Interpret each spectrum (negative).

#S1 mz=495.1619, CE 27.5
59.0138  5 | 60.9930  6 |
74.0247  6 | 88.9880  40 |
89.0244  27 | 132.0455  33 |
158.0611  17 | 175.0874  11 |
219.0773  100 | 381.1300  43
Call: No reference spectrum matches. Formula candidates: C22H27N2O11-, score 0.78. Assuming C22H27N2O11-: fragments: 381.1300 C17H21N2O8-, 219.0773 C11H11N2O3-.

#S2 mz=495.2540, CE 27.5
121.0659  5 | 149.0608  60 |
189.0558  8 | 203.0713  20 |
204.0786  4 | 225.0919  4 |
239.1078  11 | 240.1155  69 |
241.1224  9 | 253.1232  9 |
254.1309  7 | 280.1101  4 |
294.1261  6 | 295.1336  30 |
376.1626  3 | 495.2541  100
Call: Assigned ions: 295.1336 C19H19O3-, 203.0713 C12H11O3-, 149.0608 C9H9O2-. Ion C33H35O4-, likely [M-H]- of C33H36O4; structure open.

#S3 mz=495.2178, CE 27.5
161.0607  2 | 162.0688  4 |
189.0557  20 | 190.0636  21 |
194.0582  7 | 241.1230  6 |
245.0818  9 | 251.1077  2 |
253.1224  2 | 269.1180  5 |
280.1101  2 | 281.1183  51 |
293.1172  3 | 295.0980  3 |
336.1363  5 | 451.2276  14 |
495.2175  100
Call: Tentative composition C32H31O5-.
Chance of each structure for C32H32O5 [M-H]-: 2,3,4,4-tetrakis(phenylmethoxy)butanal, O=CC(OCc1ccccc1)C(OCc1ccccc1)C(OCc1ccccc1)OCc1ccccc1: 0.10 | not listed: 0.90

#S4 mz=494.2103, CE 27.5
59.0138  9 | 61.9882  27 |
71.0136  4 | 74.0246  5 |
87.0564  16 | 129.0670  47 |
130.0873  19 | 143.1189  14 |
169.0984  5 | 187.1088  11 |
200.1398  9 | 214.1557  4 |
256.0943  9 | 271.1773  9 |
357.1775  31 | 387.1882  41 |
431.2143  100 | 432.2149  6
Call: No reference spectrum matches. Formula candidates: C18H32N5O11-, score 0.22. By mass alone: 130.0873 C6H12NO2-, 129.0670 C5H9N2O2-, 87.0564 C3H7N2O-.

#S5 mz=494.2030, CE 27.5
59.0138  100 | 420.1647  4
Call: Ion C24H32NO10-, likely [M-H]- of C24H33NO10; structure open.

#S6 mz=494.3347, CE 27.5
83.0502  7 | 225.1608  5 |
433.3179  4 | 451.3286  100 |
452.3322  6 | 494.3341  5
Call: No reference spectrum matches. Formula: undetermined. Precursor loses HNCO to 451.3286. By mass alone: 83.0502 C5H7O-.

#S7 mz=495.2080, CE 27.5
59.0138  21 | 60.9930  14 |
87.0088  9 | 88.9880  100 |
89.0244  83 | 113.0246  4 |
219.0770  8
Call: Tentative composition C21H35O13-.

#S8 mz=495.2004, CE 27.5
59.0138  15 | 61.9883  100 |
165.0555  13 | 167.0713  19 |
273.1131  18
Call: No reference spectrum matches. Formula: undetermined. By mass alone: 59.0138 C2H3O2-.

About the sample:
Study organism: Stemona japonica
Mass spectrometer: Q Exactive
Dataset: Reference metabolome of Stemona japonica, several tissues, redundant spectra removed
